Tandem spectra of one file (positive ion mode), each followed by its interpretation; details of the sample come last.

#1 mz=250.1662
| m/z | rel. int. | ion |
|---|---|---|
| 59.0497 | 999 | C3H7O+ |
| 57.0341 | 194 | C3H5O+ |
| 117.0913 | 171 | C6H13O2+ |
| 115.0754 | 158 | C6H11O2+ |
| 83.0494 | 152 | C5H7O+ |
| 215.0914 | 146 |  |
| 197.0809 | 138 |  |
| 95.0492 | 128 | C6H7O+ |
| 109.0649 | 127 | C7H9O+ |
| 71.0494 | 121 | C4H7O+ |
| 127.0390 | 118 | C6H7O3+ |
| 101.0599 | 112 | C5H9O2+ |
| 87.0442 | 107 | C4H7O2+ |
| 99.0441 | 104 | C5H7O2+ |
| 153.0547 | 100 |  |
| 151.0758 | 93 | C9H11O2+ |
| 127.0757 | 87 | C7H11O2+ |
| 186.9908 | 86 |  |
| 97.0283 | 57 | C5H5O2+ |
| 84.0447 | 54 |  |
| 123.0441 | 54 | C7H7O2+ |
| 197.0456 | 54 |  |
Best ion formula, uncertain: C11H24NO5+. Retention 0.4 min.

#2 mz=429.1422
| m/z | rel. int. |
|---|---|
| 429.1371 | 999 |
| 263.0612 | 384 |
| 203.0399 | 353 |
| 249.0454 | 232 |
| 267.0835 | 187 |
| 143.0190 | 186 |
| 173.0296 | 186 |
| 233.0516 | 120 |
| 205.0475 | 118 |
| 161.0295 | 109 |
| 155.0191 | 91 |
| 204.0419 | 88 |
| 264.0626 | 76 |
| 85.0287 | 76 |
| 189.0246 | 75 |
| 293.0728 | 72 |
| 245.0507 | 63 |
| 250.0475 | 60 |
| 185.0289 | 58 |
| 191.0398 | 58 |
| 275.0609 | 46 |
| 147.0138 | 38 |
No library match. Formula: undetermined. Fragments with one fitting formula: 85.0287 C4H5O2+. Retention 0.3 min.

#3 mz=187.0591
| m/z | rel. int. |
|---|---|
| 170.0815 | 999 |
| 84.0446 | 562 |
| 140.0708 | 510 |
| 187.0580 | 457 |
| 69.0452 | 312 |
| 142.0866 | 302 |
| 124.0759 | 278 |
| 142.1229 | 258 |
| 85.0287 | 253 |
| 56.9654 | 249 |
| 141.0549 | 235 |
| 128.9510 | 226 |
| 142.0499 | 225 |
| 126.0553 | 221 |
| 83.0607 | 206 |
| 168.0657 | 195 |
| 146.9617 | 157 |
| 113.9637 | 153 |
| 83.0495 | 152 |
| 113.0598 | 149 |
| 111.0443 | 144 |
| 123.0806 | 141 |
Best ion formula, uncertain: C8H11O5+. This ion alone may not settle the call. Much of the strong signal is not assigned to this ion. Retention 0.4 min.

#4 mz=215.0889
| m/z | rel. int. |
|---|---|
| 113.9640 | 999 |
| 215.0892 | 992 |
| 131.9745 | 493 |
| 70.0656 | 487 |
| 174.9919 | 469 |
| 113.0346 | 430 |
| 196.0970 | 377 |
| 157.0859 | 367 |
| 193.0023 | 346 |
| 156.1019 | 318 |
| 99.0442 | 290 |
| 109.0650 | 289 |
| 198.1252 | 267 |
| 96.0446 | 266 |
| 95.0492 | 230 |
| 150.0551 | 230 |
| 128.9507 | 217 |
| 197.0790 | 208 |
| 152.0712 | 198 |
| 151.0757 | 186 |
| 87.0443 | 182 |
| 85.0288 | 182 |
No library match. Formula: undetermined. Losses from the precursor: H2O to 197.0790. Fragments with one fitting formula: 96.0446 C5H6NO+, 87.0443 C4H7O2+, 70.0656 C4H8N+. Often a marker: 70.0656 (proline immonium); isomers are possible. Retention 0.4 min.

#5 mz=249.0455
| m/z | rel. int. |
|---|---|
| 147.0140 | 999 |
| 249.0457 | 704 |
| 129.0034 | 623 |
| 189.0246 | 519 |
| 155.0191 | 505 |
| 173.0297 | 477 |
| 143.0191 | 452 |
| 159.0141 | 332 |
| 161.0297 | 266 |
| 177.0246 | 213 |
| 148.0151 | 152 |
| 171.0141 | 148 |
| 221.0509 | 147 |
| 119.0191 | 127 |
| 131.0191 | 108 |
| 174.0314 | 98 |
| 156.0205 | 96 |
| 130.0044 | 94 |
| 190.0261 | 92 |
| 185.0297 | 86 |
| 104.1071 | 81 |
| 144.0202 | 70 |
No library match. Formula: undetermined. Losses from the precursor: CO to 221.0509, C2H4O2 to 189.0246. Retention 0.3 min.

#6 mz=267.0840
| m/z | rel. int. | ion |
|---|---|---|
| 267.0839 | 999 | C11H16NaO6+ precursor |
| 177.0550 | 684 | C10H9O3+ |
| 122.0714 | 642 |  |
| 136.0619 | 500 |  |
| 123.0745 | 305 |  |
| 207.0653 | 279 | C11H11O4+ |
| 193.0863 | 226 | C11H13O3+ |
| 59.0496 | 215 | C3H7O+ |
| 235.0575 | 192 | C10H12NaO5+ |
| 147.0441 | 176 | C9H7O2+ |
| 221.0809 | 169 |  |
| 165.0546 | 168 | C9H9O3+ |
| 161.0602 | 146 | C10H9O2+ |
| 153.0550 | 145 | C8H9O3+ |
| 179.0702 | 120 | C10H11O3+ |
| 145.0511 | 115 |  |
| 144.0480 | 109 |  |
| 85.0284 | 99 | C4H5O2+ |
| 87.0444 | 94 | C4H7O2+ |
| 99.0441 | 93 | C5H7O2+ |
| 165.0913 | 91 | C10H13O2+ |
| 205.0497 | 91 |  |
Best ion formula, uncertain: C11H16NaO6+. A better scan would help confirm this. Retention 0.4 min.

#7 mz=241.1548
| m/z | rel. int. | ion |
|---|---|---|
| 241.1550 | 999 | C12H21N2O3+ precursor |
| 196.0971 | 77 | C10H14NO3+ |
| 164.0708 | 75 | C9H10NO2+ |
| 87.0443 | 21 | C4H7O2+ |
| 58.0656 | 20 | C3H8N+ |
| 84.0808 | 17 | C5H10N+ |
| 128.1073 | 13 | C7H14NO+ |
| 223.1088 | 13 |  |
| 148.0759 | 10 | C9H10NO+ |
| 224.0918 | 10 |  |
| 194.0814 | 8 |  |
| 165.0741 | 7 |  |
| 85.0285 | 6 | C4H5O2+ |
| 97.0284 | 6 | C5H5O2+ |
| 181.0974 | 6 | C9H13N2O2+ |
| 86.0601 | 6 | C4H8NO+ |
| 70.0654 | 6 | C4H8N+ |
| 194.1178 | 6 | C11H16NO2+ |
| 73.0286 | 6 | C3H5O2+ |
| 222.1126 | 5 |  |
| 126.0550 | 5 | C6H8NO2+ |
| 222.0760 | 5 |  |
Best ion formula, uncertain: C12H21N2O3+. Retention 0.4 min.

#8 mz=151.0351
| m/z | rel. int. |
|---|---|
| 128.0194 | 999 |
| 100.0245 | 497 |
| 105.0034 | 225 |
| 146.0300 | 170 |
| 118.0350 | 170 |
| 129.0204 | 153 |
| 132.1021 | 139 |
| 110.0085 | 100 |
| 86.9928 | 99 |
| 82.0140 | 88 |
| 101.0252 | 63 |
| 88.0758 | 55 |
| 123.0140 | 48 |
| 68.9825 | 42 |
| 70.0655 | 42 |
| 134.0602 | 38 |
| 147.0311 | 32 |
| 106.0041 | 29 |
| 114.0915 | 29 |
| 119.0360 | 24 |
Reads as magnesium adduct ion (MgC5H7N2O2+). Retention 0.2 min.

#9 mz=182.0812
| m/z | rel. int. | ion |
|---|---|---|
| 182.0814 | 999 | C9H12NO3+ precursor |
| 113.9639 | 898 |  |
| 159.0134 | 668 |  |
| 136.0759 | 625 | C8H10NO+ |
| 123.0443 | 585 | C7H7O2+ |
| 164.0708 | 530 | C9H10NO2+ |
| 95.0493 | 513 | C6H7O+ |
| 131.9745 | 377 |  |
| 87.0442 | 319 | C4H7O2+ |
| 96.0445 | 269 | C5H6NO+ |
| 165.0548 | 260 | C9H9O3+ |
| 159.9694 | 221 |  |
| 133.0283 | 190 | C8H5O2+ |
| 141.9590 | 181 |  |
| 156.9977 | 151 |  |
| 137.0603 | 149 | C8H9O2+ |
| 151.0391 | 141 | C8H7O3+ |
| 130.9821 | 136 |  |
| 119.0492 | 121 | C8H7O+ |
| 72.9375 | 118 |  |
| 116.9663 | 97 |  |
| 122.0602 | 96 | C7H8NO+ |
Best ion formula, uncertain: C9H12NO3+. Retention 0.4 min.

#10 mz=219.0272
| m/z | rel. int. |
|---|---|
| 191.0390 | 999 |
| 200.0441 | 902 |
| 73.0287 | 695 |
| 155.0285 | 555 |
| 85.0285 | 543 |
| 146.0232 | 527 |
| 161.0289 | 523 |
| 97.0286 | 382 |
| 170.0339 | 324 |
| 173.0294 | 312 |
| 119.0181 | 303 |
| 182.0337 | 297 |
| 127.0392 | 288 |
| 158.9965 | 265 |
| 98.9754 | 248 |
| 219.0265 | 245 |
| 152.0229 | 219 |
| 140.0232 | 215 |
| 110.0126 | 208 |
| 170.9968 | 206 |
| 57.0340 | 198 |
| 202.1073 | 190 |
Best ion formula, uncertain: C6H12KO6+. A better scan would help confirm this. Much of the strong signal is not assigned to this ion. Retention 0.3 min.

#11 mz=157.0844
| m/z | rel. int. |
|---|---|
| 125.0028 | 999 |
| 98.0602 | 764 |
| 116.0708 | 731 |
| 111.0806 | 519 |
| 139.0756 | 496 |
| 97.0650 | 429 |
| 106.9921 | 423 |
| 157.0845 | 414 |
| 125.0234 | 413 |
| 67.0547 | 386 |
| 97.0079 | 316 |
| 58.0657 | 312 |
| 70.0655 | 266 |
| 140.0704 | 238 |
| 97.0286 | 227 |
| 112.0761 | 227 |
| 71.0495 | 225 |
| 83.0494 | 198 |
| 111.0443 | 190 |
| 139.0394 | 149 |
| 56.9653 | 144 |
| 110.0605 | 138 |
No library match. Formula: undetermined. Fragments with one fitting formula: 116.0708 C5H10NO2+, 112.0761 C6H10NO+, 111.0806 C7H11O+, 111.0443 C6H7O2+, 110.0605 C6H8NO+, 98.0602 C5H8NO+, 97.0650 C6H9O+, 97.0286 C5H5O2+, 83.0494 C5H7O+, 71.0495 C4H7O+, 67.0547 C5H7+. Retention 0.4 min.

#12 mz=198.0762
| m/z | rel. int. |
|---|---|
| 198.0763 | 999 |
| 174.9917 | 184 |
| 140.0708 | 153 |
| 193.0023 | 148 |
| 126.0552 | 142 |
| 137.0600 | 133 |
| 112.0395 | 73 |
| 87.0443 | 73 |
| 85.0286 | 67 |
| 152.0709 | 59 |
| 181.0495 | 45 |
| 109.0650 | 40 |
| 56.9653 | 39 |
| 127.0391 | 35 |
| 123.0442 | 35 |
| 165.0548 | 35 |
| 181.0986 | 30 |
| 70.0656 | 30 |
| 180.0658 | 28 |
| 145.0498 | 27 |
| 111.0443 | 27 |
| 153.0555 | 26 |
Reads as calcium adduct ion (CaC3H16N3O4+). Retention 0.4 min.

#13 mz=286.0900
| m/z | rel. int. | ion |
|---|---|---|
| 124.0396 | 999 | C6H6NO2+ |
| 286.0923 | 512 | C12H16NO7+ precursor |
| 106.0290 | 105 | C6H4NO+ |
| 125.0430 | 70 |  |
| 174.9912 | 50 |  |
| 85.0285 | 40 |  |
| 250.0715 | 35 |  |
| 193.0023 | 33 |  |
| 97.0285 | 32 |  |
| 125.1074 | 31 |  |
| 239.0558 | 31 |  |
| 109.0286 | 28 |  |
| 81.0338 | 28 |  |
| 268.0818 | 26 |  |
| 70.0655 | 26 |  |
| 127.0391 | 25 |  |
| 99.0441 | 24 |  |
Likely formula C12H15NO7 ([M+H]+, ion C12H16NO7+). Retention 0.4 min.

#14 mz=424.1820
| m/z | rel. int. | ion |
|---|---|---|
| 167.0705 | 999 | C9H11O3+ |
| 227.0918 | 884 | C11H15O5+ |
| 177.0549 | 660 | C10H9O3+ |
| 209.0811 | 558 | C11H13O4+ |
| 149.0599 | 122 | C9H9O2+ |
| 228.0950 | 107 |  |
| 168.0739 | 96 |  |
| 210.0846 | 69 |  |
| 155.0705 | 63 | C8H11O3+ |
| 178.0583 | 62 |  |
| 85.0286 | 61 | C4H5O2+ |
| 137.0597 | 56 | C8H9O2+ |
| 121.0649 | 49 | C8H9O+ |
| 159.0442 | 48 | C10H7O2+ |
| 191.0716 | 34 |  |
| 197.0807 | 30 |  |
| 165.0549 | 27 |  |
| 131.0494 | 26 |  |
| 123.0440 | 25 |  |
| 180.0868 | 23 |  |
[M+NH4]+ of C17H26O11; a weak lead is COc1cc(C(O)C(CO)OC2OC(CO)C(O)C(O)C2O)cc(OC)c1O or something close to it. Retention 0.4 min.
Chance of each structure for C17H26O11 [M+NH4]+: COc1cc(C(O)C(O)CO)cc(OC)c1OC1OC(CO)C(O)C(O)C1O (0.15); COc1cc(C(O)C(CO)OC2OC(CO)C(O)C(O)C2O)cc(OC)c1O (0.13); COc1cc(C(OC2OC(CO)C(O)C(O)C2O)C(O)CO)cc(OC)c1O (0.12); COc1cc(C(O)C(O)COC2OC(CO)C(O)C(O)C2O)cc(OC)c1O (0.03); not listed (0.57)

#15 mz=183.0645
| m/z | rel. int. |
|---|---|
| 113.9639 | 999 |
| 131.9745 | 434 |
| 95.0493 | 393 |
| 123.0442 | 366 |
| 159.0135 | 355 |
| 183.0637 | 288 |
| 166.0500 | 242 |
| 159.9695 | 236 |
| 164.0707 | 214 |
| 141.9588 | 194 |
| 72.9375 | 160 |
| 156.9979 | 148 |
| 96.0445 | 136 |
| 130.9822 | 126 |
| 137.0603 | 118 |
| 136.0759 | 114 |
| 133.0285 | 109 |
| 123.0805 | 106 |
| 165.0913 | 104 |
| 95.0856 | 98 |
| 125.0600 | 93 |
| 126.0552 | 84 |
The ion is C9H11O4+. A better scan would help confirm this. Much of the strong signal is not assigned to this ion. Retention 0.4 min.

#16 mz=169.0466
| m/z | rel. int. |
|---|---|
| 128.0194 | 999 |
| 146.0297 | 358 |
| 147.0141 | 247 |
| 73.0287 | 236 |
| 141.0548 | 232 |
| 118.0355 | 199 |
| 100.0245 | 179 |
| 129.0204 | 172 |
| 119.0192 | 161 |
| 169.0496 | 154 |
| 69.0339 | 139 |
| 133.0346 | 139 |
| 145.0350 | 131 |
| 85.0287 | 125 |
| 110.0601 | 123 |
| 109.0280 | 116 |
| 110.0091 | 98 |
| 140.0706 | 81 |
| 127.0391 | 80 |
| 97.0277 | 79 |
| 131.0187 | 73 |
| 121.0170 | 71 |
Reads as magnesium adduct ion (MgC5H9N2O3+). A better scan would help confirm this. Retention 0.2 min.

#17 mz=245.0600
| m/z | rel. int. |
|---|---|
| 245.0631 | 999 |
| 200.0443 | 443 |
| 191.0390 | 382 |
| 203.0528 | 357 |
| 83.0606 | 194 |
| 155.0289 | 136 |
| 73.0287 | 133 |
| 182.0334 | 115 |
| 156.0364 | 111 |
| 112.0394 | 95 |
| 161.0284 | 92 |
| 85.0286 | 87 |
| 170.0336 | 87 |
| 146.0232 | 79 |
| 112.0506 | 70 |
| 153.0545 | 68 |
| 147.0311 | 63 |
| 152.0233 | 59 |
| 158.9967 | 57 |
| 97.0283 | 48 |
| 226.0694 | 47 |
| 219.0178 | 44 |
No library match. Formula: undetermined. Fragments with one fitting formula: 112.0394 C5H6NO2+, 85.0286 C4H5O2+, 83.0606 C4H7N2+, 73.0287 C3H5O2+. Retention 0.3 min.

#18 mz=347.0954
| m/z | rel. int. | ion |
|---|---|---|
| 347.0954 | 999 | C12H20NaO10+ precursor |
| 231.0842 | 196 | C8H16NaO6+ |
| 85.0286 | 119 | C4H5O2+ |
| 127.0391 | 59 | C6H7O3+ |
| 73.0288 | 50 | C3H5O2+ |
| 97.0286 | 43 | C5H5O2+ |
| 69.0339 | 41 | C4H5O+ |
| 258.0683 | 35 |  |
| 185.0926 | 29 |  |
| 191.0374 | 28 |  |
| 257.0602 | 28 |  |
| 200.0428 | 26 |  |
| 192.0562 | 25 |  |
| 145.0494 | 22 | C6H9O4+ |
| 203.0398 | 22 | C4H11O9+ |
| 173.0297 | 20 | C3H9O8+ |
| 219.0182 | 20 |  |
| 155.0679 | 20 | C6H12NaO3+ |
| 57.0340 | 20 | C3H5O+ |
| 161.0291 | 18 |  |
| 249.0641 | 17 |  |
| 136.0618 | 17 |  |
Likely formula C12H20O10 ([M+Na]+, ion C12H20NaO10+). Retention 0.3 min.

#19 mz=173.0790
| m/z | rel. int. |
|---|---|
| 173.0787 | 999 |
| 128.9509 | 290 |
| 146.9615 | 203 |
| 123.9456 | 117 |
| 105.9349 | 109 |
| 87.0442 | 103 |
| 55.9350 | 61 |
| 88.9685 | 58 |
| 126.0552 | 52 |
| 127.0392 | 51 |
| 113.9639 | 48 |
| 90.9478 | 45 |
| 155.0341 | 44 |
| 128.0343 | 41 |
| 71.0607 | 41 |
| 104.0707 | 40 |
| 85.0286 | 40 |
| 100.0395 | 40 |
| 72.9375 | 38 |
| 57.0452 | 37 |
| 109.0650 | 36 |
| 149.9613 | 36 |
Best ion formula, uncertain: C6H14NaO4+. A better scan would help confirm this. Retention 0.4 min.

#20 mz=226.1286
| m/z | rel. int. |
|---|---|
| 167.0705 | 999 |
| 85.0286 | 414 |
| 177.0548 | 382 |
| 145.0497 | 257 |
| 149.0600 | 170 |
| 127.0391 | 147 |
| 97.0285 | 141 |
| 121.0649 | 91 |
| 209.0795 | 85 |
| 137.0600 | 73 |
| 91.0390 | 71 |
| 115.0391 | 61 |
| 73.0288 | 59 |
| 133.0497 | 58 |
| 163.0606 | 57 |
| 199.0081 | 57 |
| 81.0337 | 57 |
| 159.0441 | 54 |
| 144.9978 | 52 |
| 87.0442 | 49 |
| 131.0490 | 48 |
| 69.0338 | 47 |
The ion is C8H20NO6+. A better scan would help confirm this. Much of the strong signal is not assigned to this ion. Retention 0.4 min.

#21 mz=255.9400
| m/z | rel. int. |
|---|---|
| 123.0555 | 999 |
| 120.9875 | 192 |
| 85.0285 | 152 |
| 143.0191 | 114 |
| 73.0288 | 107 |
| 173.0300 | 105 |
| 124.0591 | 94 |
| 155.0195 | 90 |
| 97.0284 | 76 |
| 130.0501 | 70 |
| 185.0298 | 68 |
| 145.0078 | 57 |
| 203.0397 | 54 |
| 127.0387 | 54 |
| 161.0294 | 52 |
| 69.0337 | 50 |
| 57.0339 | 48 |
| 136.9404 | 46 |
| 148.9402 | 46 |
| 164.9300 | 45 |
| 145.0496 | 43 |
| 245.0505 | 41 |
Likely inorganic or metal-containing ion. A better scan would help confirm this. Retention 0.2 min.

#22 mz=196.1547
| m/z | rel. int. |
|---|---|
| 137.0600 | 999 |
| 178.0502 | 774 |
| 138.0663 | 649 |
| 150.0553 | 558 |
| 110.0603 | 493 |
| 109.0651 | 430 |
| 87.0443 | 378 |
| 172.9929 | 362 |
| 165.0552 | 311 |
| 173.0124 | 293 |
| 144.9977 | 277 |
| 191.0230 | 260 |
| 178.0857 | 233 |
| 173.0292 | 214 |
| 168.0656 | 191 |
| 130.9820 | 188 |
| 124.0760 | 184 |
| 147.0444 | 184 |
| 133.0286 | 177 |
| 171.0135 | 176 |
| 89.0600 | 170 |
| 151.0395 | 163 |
The ion is C8H22NO4+. A better scan would help confirm this. Much of the strong signal is not assigned to this ion. Retention 0.4 min.

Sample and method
Sample origin: Homo sapiens
Mass spectrometer: Q Exactive
Method: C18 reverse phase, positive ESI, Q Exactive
Extract: ethanol-water (9:1)
Material: arm skin swab
Time: day 2
